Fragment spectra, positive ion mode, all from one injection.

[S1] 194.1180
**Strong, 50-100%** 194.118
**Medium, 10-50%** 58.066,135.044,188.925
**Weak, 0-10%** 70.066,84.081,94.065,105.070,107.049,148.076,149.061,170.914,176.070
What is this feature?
Tentatively (4-carboxyphenyl)methyl-trimethylazanium, C[N+](C)(C)Cc1ccc(C(=O)O)cc1 (C11H16NO2, [M]+). Estimated probability 0.65. RT 1.2 min.
Possible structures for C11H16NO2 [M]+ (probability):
  65% (4-carboxyphenyl)methyl-trimethylazanium, C[N+](C)(C)Cc1ccc(C(=O)O)cc1
  3% (3-carboxyphenyl)methyl-trimethylazanium, C[N+](C)(C)Cc1cccc(C(=O)O)c1
  32% none of these
Peak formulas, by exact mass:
  194.118 C11H16NO2+ precursor
  149.061 C9H9O2+ loss of C2H7N
  148.076 C9H10NO+ loss of C2H6O
  135.044 C8H7O2+ loss of C3H9N
  107.049 C7H7O+ loss of C4H9NO
  105.070 C8H9+ loss of C3H7NO2
  94.065 C6H8N+
  84.081 C5H10N+
  70.066 C4H8N+
  58.066 C3H8N+

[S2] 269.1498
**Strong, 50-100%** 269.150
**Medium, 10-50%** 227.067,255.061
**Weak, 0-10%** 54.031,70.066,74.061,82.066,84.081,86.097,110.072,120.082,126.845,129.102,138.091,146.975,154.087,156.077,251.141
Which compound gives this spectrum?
Best ion formula, uncertain: C13H21N2O4+. Another ion of the same compound would help confirm this. RT 1.2 min.

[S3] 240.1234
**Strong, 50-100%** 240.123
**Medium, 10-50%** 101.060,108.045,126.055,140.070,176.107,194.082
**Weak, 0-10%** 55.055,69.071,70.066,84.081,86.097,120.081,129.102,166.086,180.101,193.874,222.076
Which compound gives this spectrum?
Best ion formula, uncertain: C12H18NO4+. A better scan would help confirm this. Estimated probability 0.88. RT 1.3 min.
Peak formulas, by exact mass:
  240.123 C12H18NO4+ precursor
  194.082 C10H12NO3+ loss of C2H6O
  176.107 C11H14NO+ loss of CH2O2 + H2O
  166.086 C9H12NO2+ loss of C3H6O2
  140.070 C7H10NO2+
  126.055 C6H8NO2+
  120.081 C8H10N+
  108.045 C6H6NO+
  101.060 C5H9O2+
  86.097 C5H12N+
  84.081 C5H10N+
  70.066 C4H8N+
  69.071 C5H9+
  55.055 C4H7+

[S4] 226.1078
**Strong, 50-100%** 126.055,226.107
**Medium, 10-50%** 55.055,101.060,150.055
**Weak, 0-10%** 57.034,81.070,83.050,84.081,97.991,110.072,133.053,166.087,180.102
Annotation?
C11H16NO4+; most likely C11H15NO4 as [M+H]+. No structure assigned. A better scan would help confirm this. Estimated probability 0.72. RT 1.3 min.
Possible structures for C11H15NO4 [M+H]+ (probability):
  12% 5-(3-hydroxy-2-methyl-4-oxo-1-pyridinyl)pentanoic acid, Cc1c(O)c(=O)ccn1CCCCC(=O)O
  4% Cc1cc(O)cc(=O)n1CCCCC(=O)O (in silico)
  84% none of these
Peak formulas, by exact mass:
  226.107 C11H16NO4+ precursor
  180.102 C10H14NO2+ loss of CH2O2
  166.087 C9H12NO2+ loss of C2H4O2
  150.055 C8H8NO2+ loss of C3H8O2
  126.055 C6H8NO2+
  101.060 C5H9O2+
  84.081 C5H10N+
  83.050 C5H7O+
  81.070 C6H9+
  57.034 C3H5O+
  55.055 C4H7+

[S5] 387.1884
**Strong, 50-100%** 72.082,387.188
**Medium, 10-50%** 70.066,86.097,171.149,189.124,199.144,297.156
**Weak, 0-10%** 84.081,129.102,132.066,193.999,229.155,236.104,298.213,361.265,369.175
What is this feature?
Low-mass fragments fit 132.066 C5H10NO3+, 86.097 C5H12N+, 84.081 C5H10N+, 72.082 C4H10N+, 70.066 C4H8N+. RT 1.3 min.

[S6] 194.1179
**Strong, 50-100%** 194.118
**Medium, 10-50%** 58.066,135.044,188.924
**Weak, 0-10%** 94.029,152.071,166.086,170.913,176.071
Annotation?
Tentatively (4-carboxyphenyl)methyl-trimethylazanium, C[N+](C)(C)Cc1ccc(C(=O)O)cc1 (C11H16NO2, [M]+). Estimated probability 0.66. RT 1.5 min.
Possible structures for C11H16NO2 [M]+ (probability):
  66% (4-carboxyphenyl)methyl-trimethylazanium, C[N+](C)(C)Cc1ccc(C(=O)O)cc1
  3% (3-carboxyphenyl)methyl-trimethylazanium, C[N+](C)(C)Cc1cccc(C(=O)O)c1
  31% none of these
Peak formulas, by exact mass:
  194.118 C11H16NO2+ precursor
  166.086 C9H12NO2+ loss of C2H4
  152.071 C8H10NO2+ loss of C3H6
  135.044 C8H7O2+ loss of C3H9N
  94.029 C5H4NO+
  58.066 C3H8N+

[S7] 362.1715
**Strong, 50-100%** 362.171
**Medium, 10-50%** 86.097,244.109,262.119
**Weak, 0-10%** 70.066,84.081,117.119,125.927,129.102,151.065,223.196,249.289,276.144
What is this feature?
Low-mass fragments fit 86.097 C5H12N+, 84.081 C5H10N+. Tentative formulas, best first: C18H24N3O5+ 0.13. RT 1.5 min.

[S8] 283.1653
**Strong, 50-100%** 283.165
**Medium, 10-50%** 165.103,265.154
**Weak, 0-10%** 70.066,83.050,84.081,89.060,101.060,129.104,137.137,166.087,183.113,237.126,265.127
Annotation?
Best ion formula, uncertain: C14H23N2O4+. Estimated probability 0.65. RT 1.5 min.
Peak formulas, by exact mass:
  283.165 C14H23N2O4+ precursor
  183.113 C9H15N2O2+
  166.087 C9H12NO2+
  165.103 C9H13N2O+
  129.104 C6H13N2O+
  101.060 C5H9O2+
  84.081 C5H10N+
  83.050 C5H7O+
  70.066 C4H8N+

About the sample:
Organism or sample type: Homo sapiens
Mass spectrometer: Q Exactive
This injection: treatment: anti-inflammatory diet; material: feces; method: C18 reverse phase, ESI positive, Q Exactive; clinical group: rheumatoid arthritis; time: visit T1; extract: methanol-water (1:1)
Title: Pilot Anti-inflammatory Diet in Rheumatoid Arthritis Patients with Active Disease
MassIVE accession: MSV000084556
